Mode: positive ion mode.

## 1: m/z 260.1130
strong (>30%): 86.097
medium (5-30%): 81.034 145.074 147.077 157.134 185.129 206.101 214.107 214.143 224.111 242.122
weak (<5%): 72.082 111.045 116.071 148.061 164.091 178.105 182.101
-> Ion formula probably C11H18NO6+. This ion alone may not settle the call. Eluted at 294 s.

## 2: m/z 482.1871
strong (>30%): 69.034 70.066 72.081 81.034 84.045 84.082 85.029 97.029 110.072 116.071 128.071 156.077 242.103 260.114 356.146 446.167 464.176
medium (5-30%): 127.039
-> Mass differences fit 2 H2O to 446.167. By mass alone: 156.077 C6H10N3O2+, 128.071 C6H10NO2+, 127.039 C6H7O3+, 116.071 C5H10NO2+, 110.072 C5H8N3+, 97.029 C5H5O2+, 85.029 C4H5O2+, 84.082 C5H10N+, 84.045 C4H6NO+, 81.034 C5H5O+, 72.081 C4H10N+, 70.066 C4H8N+, 69.034 C4H5O+. Possible markers: 110.072 (histidine immonium), 84.082 (lysine or pipecolate immonium), 84.045 (glutamate or glutamine fragment). Formula: undetermined. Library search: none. Eluted at 294 s.

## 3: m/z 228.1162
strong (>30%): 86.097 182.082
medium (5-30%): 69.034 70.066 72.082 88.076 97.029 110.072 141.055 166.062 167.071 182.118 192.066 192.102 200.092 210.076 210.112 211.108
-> By mass alone: 110.072 C5H8N3+, 88.076 C4H10NO+, 86.097 C5H12N+, 72.082 C4H10N+, 70.066 C4H8N+, 69.034 C4H5O+. Possible markers: 86.097 (leucine or isoleucine immonium). Formula: undetermined. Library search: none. Eluted at 294 s.

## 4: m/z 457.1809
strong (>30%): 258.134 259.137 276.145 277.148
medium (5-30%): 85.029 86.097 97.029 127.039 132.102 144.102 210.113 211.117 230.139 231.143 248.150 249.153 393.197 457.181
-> By mass alone: 144.102 C7H14NO2+, 132.102 C6H14NO2+, 127.039 C6H7O3+, 97.029 C5H5O2+, 86.097 C5H12N+, 85.029 C4H5O2+. Formula: undetermined. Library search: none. Eluted at 295 s.

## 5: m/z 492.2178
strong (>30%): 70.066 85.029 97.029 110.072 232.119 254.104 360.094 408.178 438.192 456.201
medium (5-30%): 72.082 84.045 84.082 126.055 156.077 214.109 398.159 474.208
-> Ion formula probably C21H30N7O7+. Confidence 0.56. Eluted at 295 s.
Annotated peaks: 70.066: C4H8N+; 72.082: C4H10N+; 84.045: C4H6NO+; 84.082: C5H10N+; 85.029: C4H5O2+; 97.029: C5H5O2+; 110.072: C5H8N3+; 126.055: C6H8NO2+; 156.077: C6H10N3O2+; 214.109: C10H16NO4+; 360.094: C15H14N5O6+ loss of C6H16N2O; 398.159: C18H20N7O4+ loss of C3H10O3; 408.178: C19H26N3O7+ loss of C2H4N4; 456.201: C21H26N7O5+ loss of 2 H2O

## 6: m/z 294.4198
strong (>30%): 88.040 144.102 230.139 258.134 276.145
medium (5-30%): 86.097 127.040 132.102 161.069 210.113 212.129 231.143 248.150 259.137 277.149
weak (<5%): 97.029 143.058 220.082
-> By mass alone: 88.040 C3H6NO2+, 86.097 C5H12N+. Possible markers: 86.097 (leucine or isoleucine immonium). Formula: undetermined. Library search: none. Eluted at 295 s.

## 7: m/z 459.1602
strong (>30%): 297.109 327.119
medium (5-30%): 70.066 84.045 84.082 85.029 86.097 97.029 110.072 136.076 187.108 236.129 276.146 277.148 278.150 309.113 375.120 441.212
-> Mass differences fit C5H8O4 to 327.119, C6H10O5 to 297.109. By mass alone: 136.076 C8H10NO+, 110.072 C5H8N3+, 97.029 C5H5O2+, 86.097 C5H12N+, 85.029 C4H5O2+, 84.082 C5H10N+, 84.045 C4H6NO+, 70.066 C4H8N+. Possible markers: 70.066 (proline immonium). Formula: undetermined. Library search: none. Eluted at 296 s.

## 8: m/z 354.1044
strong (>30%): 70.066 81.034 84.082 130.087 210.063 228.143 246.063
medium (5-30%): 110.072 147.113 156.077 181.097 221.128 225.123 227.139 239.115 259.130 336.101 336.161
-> Formula candidates: C13H16N5O7+ (score 0.58, explains 78%). If right, neutral C13H15N5O7, [M+H]+. If C13H16N5O7+: fragments: 239.115 C10H15N4O3+, 181.097 C9H13N2O2+, 156.077 C6H10N3O2+, 130.087 C6H12NO2+, 110.072 C5H8N3+, 84.082 C5H10N+, 81.034 C5H5O+, 70.066 C4H8N+. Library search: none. Eluted at 296 s.

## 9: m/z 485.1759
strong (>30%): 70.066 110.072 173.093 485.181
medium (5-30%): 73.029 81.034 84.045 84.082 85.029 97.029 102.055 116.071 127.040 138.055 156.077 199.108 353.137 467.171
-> By mass alone: 173.093 C7H13N2O3+, 156.077 C6H10N3O2+, 127.040 C6H7O3+, 116.071 C5H10NO2+, 110.072 C5H8N3+, 102.055 C4H8NO2+, 97.029 C5H5O2+, 85.029 C4H5O2+, 84.082 C5H10N+, 84.045 C4H6NO+, 81.034 C5H5O+, 73.029 C3H5O2+, 70.066 C4H8N+. Possible markers: 110.072 (histidine immonium), 84.082 (lysine or pipecolate immonium), 84.045 (glutamate or glutamine fragment). Formula: undetermined. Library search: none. Eluted at 296 s.

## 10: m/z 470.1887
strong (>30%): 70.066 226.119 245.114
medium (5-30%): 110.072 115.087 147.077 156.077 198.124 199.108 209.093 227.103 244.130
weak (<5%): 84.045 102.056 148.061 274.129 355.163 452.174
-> By mass alone: 156.077 C6H10N3O2+, 147.077 C5H11N2O3+, 115.087 C5H11N2O+, 110.072 C5H8N3+, 70.066 C4H8N+. Possible markers: 70.066 (proline immonium). Formula: undetermined. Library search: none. Eluted at 296 s.

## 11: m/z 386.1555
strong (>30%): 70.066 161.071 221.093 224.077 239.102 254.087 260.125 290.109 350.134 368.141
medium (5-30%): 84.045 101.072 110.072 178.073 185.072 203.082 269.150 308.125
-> By mass alone: 110.072 C5H8N3+, 101.072 C4H9N2O+, 84.045 C4H6NO+, 70.066 C4H8N+. Possible markers: 110.072 (histidine immonium), 84.045 (glutamate or glutamine fragment), 70.066 (proline immonium). Formula: undetermined. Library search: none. Eluted at 296 s.

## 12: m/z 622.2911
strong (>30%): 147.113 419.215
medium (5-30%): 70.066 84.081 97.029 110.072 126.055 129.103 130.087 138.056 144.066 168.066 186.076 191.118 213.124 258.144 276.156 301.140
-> [M+H]+ of C25H43N5O13; a weak lead is CC(=O)NC1C(O)OC(CO)C(O)C1OC(C)C(=O)NC(C)C(=O)NC(CCC(=O)NC(CCCCN)C(=O)O)C(=O)O or something close to it. Likely class: Saccharolipids. Confidence 0.52. Eluted at 297 s.
Candidates for C25H43N5O13 [M+H]+, with the chance of each: CC(=O)NC1C(O)OC(CO)C(O)C1OC(C)C(=O)NC(C)C(=O)NC(CCC(=O)NC(CCCCN)C(=O)O)C(=O)O 0.16; none of these 0.84
Annotated peaks: 70.066: C4H8N+; 84.081: C5H10N+; 97.029: C5H5O2+; 110.072: C5H8N3+; 126.055: C6H8NO2+; 129.103: C6H13N2O+; 130.087: C6H12NO2+; 138.056: C7H8NO2+; 144.066: C6H10NO3+; 147.113: C6H15N2O2+; 168.066: C8H10NO3+; 186.076: C8H12NO4+; 213.124: C10H17N2O3+; 276.156: C11H22N3O5+; 301.140: C13H21N2O6+; 419.215: C17H31N4O8+

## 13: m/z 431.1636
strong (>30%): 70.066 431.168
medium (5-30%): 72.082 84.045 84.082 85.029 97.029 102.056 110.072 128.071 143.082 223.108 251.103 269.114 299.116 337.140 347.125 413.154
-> Ion formula probably C16H28N2NaO10+. This ion alone may not settle the call. Confidence 0.70. Eluted at 297 s.
Annotated peaks: 70.066: C4H8N+; 72.082: C4H10N+; 84.045: C4H6NO+; 84.082: C5H10N+; 85.029: C4H5O2+; 97.029: C5H5O2+; 102.056: C4H8NO2+; 128.071: C6H10NO2+; 143.082: C6H11N2O2+; 269.114: C12H17N2O5+ loss of C4H11NaO5; 337.140: C14H22N2NaO6+ loss of C2H6O4; 413.154: C16H26N2NaO9+ loss of H2O; 431.168: C16H28N2NaO10+ precursor

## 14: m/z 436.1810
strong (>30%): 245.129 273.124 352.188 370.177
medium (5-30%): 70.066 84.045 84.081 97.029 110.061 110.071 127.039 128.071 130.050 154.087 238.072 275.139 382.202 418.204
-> By mass alone: 154.087 C8H12NO2+, 130.050 C5H8NO3+, 128.071 C6H10NO2+, 127.039 C6H7O3+, 110.071 C5H8N3+, 97.029 C5H5O2+, 84.081 C5H10N+, 84.045 C4H6NO+, 70.066 C4H8N+. Possible markers: 110.071 (histidine immonium), 84.081 (lysine or pipecolate immonium), 84.045 (glutamate or glutamine fragment). Formula: undetermined. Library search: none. Eluted at 297 s.

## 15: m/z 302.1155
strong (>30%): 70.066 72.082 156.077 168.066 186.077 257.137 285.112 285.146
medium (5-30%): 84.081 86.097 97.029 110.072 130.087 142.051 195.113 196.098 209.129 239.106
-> By mass alone: 168.066 C8H10NO3+, 156.077 C6H10N3O2+, 142.051 C6H8NO3+, 130.087 C6H12NO2+, 110.072 C5H8N3+, 97.029 C5H5O2+, 86.097 C5H12N+, 84.081 C5H10N+, 72.082 C4H10N+, 70.066 C4H8N+. Possible markers: 110.072 (histidine immonium), 86.097 (leucine or isoleucine immonium), 84.081 (lysine or pipecolate immonium). Formula: undetermined. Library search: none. Eluted at 298 s.

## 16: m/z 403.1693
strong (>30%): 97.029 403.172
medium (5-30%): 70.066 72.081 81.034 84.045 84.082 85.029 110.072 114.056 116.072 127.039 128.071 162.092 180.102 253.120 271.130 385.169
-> Ion formula probably C17H27N2O9+. This ion alone may not settle the call. Confidence 0.61. Eluted at 298 s.
Annotated peaks: 70.066: C4H8N+; 72.081: C4H10N+; 81.034: C5H5O+; 84.045: C4H6NO+; 84.082: C5H10N+; 85.029: C4H5O2+; 97.029: C5H5O2+; 114.056: C5H8NO2+; 116.072: C5H10NO2+; 127.039: C6H7O3+; 128.071: C6H10NO2+; 162.092: C10H12NO+; 180.102: C10H14NO2+; 253.120: C12H17N2O4+ loss of C5H10O5; 271.130: C12H19N2O5+ loss of C5H8O4; 403.172: C17H27N2O9+ precursor

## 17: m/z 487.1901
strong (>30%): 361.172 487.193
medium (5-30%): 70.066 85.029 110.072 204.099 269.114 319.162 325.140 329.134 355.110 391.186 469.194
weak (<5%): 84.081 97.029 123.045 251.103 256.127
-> By mass alone: 123.045 C7H7O2+, 110.072 C5H8N3+, 97.029 C5H5O2+, 85.029 C4H5O2+, 84.081 C5H10N+, 70.066 C4H8N+. Possible markers: 70.066 (proline immonium). Formula candidates: C19H32N2NaO11+ (score 0.13, explains 86%). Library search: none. Eluted at 298 s.

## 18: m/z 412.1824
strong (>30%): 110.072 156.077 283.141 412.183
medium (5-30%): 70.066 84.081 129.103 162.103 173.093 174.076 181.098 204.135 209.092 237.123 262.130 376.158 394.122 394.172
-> Ion C17H26N5O7+, likely [M+H]+ of C17H25N5O7; structure open. Confidence 0.72. Eluted at 298 s.
Annotated peaks: 70.066: C4H8N+; 84.081: C5H10N+; 110.072: C5H8N3+; 129.103: C6H13N2O+; 156.077: C6H10N3O2+; 162.103: C9H12N3+; 173.093: C7H13N2O3+; 174.076: C7H12NO4+; 181.098: C9H13N2O2+; 204.135: C8H18N3O3+; 209.092: C8H11N5O2+•; 237.123: C10H15N5O2+•; 262.130: C11H20NO6+ loss of C6H6N4O; 283.141: C12H19N4O4+ loss of C5H7NO3; 412.183: C17H26N5O7+ precursor

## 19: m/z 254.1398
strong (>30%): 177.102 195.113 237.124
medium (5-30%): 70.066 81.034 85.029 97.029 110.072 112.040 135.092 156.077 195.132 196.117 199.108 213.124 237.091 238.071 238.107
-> By mass alone: 135.092 C8H11N2+, 112.040 C5H6NO2+, 110.072 C5H8N3+, 97.029 C5H5O2+, 85.029 C4H5O2+, 81.034 C5H5O+, 70.066 C4H8N+. Formula: undetermined. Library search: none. Eluted at 298 s.

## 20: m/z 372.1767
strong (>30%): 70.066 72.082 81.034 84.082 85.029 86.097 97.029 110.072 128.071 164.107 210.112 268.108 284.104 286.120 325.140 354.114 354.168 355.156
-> Mass differences fit H2O to 354.168. Formula candidates: C16H26N3O7+ (score 0.79, explains 77%). If right, neutral C16H25N3O7, [M+H]+. If C16H26N3O7+: fragments: 354.168 C16H24N3O6+, 325.140 C15H21N2O6+, 286.120 C15H16N3O3+, 284.104 C15H14N3O3+, 164.107 C10H14NO+, 128.071 C6H10NO2+, 110.072 C5H8N3+, 97.029 C5H5O2+, 86.097 C5H12N+, 85.029 C4H5O2+, 84.082 C5H10N+, 81.034 C5H5O+, 72.082 C4H10N+, 70.066 C4H8N+. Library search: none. Eluted at 298 s.

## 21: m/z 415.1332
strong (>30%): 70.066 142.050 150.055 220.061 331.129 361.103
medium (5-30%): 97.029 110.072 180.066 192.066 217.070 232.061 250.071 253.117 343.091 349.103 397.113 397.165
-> Mass differences fit 3 H2O to 361.103. By mass alone: 142.050 C6H8NO3+, 110.072 C5H8N3+, 97.029 C5H5O2+, 70.066 C4H8N+. Possible markers: 110.072 (histidine immonium), 70.066 (proline immonium). Formula: undetermined. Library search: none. Eluted at 299 s.

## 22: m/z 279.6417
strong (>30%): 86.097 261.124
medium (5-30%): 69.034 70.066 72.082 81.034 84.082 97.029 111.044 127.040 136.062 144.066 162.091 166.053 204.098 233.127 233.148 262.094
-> By mass alone: 72.082 C4H10N+, 70.066 C4H8N+, 69.034 C4H5O+. Possible markers: 70.066 (proline immonium). Formula: undetermined. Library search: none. Eluted at 299 s.

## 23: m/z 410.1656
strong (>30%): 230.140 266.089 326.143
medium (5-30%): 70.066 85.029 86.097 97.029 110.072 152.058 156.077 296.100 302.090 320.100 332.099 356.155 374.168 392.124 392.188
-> By mass alone: 156.077 C6H10N3O2+, 110.072 C5H8N3+, 97.029 C5H5O2+, 86.097 C5H12N+, 85.029 C4H5O2+, 70.066 C4H8N+. Possible markers: 86.097 (leucine or isoleucine immonium). Formula: undetermined. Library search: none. Eluted at 299 s.

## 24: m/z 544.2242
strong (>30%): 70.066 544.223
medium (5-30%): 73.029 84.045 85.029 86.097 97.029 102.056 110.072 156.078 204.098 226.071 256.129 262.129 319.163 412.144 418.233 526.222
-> By mass alone: 156.078 C6H10N3O2+, 110.072 C5H8N3+, 102.056 C4H8NO2+, 97.029 C5H5O2+, 86.097 C5H12N+, 85.029 C4H5O2+, 84.045 C4H6NO+, 73.029 C3H5O2+, 70.066 C4H8N+. Possible markers: 110.072 (histidine immonium), 86.097 (leucine or isoleucine immonium), 84.045 (glutamate or glutamine fragment). Formula: undetermined. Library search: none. Eluted at 299 s.

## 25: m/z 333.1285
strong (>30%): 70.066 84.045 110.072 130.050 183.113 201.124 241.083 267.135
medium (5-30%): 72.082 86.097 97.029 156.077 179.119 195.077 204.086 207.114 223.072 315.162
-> Mass differences fit C5H7NO3 to 204.086, C8H13NO5 to 130.050. Formula candidates: C13H21N2O8+ (score 0.79, explains 78%). If right, neutral C13H20N2O8, [M+H]+. If C13H21N2O8+: peaks explained: 241.083 C10H13N2O5+, 223.072 C10H11N2O4+, 207.114 C11H15N2O2+, 201.124 C9H17N2O3+, 195.077 C9H11N2O3+, 183.113 C9H15N2O2+, 179.119 C10H15N2O+, 130.050 C5H8NO3+, 97.029 C5H5O2+, 86.097 C5H12N+, 84.045 C4H6NO+, 72.082 C4H10N+, 70.066 C4H8N+. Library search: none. Eluted at 299 s.

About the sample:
Source given for the study: cereal vinegar sediment (food)
Instrument: Q Exactive HF-X
Material: cereal vinegar sediment
Method: positive mode, HSS T3, Q Exactive HF-X
Extract: 80% methanol
Study: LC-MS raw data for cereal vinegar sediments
Keywords: cereal vinegar sediment, LC-MS
Repository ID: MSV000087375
